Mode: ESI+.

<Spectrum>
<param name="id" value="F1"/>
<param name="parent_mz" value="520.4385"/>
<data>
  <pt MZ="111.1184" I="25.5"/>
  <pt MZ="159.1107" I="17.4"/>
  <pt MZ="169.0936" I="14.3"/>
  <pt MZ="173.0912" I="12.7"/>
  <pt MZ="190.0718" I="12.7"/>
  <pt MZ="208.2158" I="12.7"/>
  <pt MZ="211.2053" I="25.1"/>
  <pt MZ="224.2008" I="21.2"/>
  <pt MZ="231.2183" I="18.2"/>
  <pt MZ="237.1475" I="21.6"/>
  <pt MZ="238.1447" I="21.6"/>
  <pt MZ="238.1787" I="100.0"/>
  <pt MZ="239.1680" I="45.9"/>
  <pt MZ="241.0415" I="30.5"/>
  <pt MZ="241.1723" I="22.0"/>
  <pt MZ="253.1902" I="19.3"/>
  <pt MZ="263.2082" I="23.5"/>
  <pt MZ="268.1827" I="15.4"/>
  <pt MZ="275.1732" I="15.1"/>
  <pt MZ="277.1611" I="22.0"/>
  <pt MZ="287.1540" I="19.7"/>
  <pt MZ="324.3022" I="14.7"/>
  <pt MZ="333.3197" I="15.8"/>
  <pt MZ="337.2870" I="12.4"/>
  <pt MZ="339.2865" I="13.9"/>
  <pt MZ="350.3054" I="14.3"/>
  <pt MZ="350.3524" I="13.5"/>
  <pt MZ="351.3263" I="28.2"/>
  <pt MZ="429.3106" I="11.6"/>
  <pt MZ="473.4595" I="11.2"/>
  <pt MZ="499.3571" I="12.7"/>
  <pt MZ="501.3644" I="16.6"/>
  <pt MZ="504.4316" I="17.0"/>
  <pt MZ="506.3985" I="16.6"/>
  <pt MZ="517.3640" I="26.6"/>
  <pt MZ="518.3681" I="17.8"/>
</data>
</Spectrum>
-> Ion formula probably C30H59NNaO4+. This ion alone may not settle the call. Retention 9.0 min.

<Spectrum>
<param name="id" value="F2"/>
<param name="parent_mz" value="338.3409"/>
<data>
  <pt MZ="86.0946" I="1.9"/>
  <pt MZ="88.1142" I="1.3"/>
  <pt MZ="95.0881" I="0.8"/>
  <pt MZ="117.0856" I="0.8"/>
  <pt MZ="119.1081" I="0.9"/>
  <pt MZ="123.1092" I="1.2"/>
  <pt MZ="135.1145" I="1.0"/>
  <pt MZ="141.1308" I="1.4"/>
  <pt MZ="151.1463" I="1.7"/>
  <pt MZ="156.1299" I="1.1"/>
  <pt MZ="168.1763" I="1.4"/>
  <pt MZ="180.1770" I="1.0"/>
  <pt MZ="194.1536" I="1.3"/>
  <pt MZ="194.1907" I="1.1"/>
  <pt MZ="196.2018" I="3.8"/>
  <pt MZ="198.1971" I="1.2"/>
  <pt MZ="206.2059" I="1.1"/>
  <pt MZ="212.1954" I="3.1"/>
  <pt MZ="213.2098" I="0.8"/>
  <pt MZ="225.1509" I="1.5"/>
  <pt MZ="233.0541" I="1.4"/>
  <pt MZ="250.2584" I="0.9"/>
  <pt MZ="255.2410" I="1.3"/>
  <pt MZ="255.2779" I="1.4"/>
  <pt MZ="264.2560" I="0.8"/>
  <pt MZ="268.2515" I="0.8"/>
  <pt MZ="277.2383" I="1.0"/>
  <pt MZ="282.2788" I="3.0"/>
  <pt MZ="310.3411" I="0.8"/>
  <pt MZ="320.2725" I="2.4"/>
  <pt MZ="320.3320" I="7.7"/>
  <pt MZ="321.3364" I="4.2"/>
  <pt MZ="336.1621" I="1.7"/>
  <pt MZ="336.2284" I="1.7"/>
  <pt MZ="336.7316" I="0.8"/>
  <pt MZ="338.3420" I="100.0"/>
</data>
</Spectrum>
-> Ion formula probably C22H44NO+. Retention 9.1 min.

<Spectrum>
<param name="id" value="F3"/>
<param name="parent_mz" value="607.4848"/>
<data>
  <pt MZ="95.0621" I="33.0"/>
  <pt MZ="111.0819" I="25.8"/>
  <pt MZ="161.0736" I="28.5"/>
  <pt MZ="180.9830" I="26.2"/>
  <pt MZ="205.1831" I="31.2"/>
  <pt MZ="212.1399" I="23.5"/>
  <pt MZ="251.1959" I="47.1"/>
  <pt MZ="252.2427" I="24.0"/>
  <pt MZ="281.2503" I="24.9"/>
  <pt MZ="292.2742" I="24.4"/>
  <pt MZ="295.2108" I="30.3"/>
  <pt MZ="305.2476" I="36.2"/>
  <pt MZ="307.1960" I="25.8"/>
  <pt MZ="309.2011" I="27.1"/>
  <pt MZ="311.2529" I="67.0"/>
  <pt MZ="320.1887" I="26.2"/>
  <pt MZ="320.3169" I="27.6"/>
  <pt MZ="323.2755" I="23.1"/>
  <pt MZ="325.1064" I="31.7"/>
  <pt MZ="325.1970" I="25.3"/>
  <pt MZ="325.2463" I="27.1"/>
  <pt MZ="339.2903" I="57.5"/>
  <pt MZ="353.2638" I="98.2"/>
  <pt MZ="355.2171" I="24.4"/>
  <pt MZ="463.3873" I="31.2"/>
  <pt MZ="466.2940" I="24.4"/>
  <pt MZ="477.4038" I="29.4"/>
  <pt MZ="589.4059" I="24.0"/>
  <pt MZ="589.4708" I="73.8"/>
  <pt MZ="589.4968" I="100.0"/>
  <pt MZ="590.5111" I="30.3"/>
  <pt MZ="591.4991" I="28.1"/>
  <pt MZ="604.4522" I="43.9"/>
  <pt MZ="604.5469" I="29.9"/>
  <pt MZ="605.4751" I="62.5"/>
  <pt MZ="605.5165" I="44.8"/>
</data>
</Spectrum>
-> Ion formula probably C37H67O6+. A better scan would help confirm this. Much of the strong signal is not assigned to this ion. Retention 9.3 min.

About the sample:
Species: Homo sapiens
Acquired on: maXis
Sample: method: reverse phase C18, positive ESI, maXis II; extract: 80% methanol; material: skin swab; treatment: decomposition of donor body outdoors; clinical group: deceased
Title: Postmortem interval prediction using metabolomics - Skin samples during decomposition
